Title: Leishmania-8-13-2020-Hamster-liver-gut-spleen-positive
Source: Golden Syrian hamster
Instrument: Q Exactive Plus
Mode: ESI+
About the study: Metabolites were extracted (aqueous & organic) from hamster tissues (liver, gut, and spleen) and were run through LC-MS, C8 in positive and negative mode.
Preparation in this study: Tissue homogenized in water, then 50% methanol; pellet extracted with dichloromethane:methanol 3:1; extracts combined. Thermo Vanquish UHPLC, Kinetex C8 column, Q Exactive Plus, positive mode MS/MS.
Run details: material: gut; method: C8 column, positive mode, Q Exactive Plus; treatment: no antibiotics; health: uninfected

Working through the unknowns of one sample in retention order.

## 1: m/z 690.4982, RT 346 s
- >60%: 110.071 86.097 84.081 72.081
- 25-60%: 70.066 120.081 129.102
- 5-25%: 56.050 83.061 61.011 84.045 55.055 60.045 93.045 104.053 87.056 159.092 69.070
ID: Ion formula probably C33H72NO13+. The call may need more than this one scan. (p = 0.54)

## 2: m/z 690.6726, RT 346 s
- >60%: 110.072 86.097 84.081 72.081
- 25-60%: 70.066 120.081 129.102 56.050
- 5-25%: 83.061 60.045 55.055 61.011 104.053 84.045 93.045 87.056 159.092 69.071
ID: By mass alone: 120.081 C8H10N+, 110.072 C5H8N3+, 86.097 C5H12N+, 84.081 C5H10N+, 83.061 C4H7N2+, 72.081 C4H10N+, 70.066 C4H8N+, 56.050 C3H6N+. No confident formula. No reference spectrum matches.

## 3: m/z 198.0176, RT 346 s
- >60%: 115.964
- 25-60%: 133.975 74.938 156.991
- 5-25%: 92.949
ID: Likely inorganic or metal-containing ion. (p = 0.80)

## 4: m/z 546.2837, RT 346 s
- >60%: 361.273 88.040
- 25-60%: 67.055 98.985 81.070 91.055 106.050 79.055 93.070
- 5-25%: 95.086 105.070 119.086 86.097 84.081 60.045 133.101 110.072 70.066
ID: Fragment formulas: 361.273 C23H37O3+, 88.040 C3H6NO2+. Likely the lipid LPS 20:4 (C26H44NO9P, [M+H]+). (p = 0.89)

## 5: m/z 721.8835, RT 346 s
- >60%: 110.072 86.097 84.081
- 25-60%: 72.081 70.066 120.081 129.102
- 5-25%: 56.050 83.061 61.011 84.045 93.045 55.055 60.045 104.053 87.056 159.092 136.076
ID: By mass alone: 120.081 C8H10N+, 110.072 C5H8N3+, 86.097 C5H12N+, 84.081 C5H10N+, 83.061 C4H7N2+, 72.081 C4H10N+, 70.066 C4H8N+, 56.050 C3H6N+. No confident formula. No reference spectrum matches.

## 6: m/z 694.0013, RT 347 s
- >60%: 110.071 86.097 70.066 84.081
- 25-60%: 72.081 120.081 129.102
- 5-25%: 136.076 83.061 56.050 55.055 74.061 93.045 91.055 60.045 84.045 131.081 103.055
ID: By mass alone: 120.081 C8H10N+, 110.071 C5H8N3+, 86.097 C5H12N+, 84.081 C5H10N+, 83.061 C4H7N2+, 72.081 C4H10N+, 70.066 C4H8N+, 56.050 C3H6N+. No confident formula. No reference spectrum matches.

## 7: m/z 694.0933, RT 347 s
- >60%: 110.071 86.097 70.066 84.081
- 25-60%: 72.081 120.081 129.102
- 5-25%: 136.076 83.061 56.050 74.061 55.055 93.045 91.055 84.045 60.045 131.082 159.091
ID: By mass alone: 136.076 C8H10NO+, 120.081 C8H10N+, 110.071 C5H8N3+, 86.097 C5H12N+, 84.081 C5H10N+, 83.061 C4H7N2+, 72.081 C4H10N+, 70.066 C4H8N+. No confident formula. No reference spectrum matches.

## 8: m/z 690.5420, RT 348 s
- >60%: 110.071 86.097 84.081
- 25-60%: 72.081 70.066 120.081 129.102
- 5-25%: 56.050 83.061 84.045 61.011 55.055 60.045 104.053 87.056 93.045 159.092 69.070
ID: By mass alone: 120.081 C8H10N+, 110.071 C5H8N3+, 86.097 C5H12N+, 84.081 C5H10N+, 83.061 C4H7N2+, 72.081 C4H10N+, 70.066 C4H8N+, 56.050 C3H6N+. No confident formula. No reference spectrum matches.
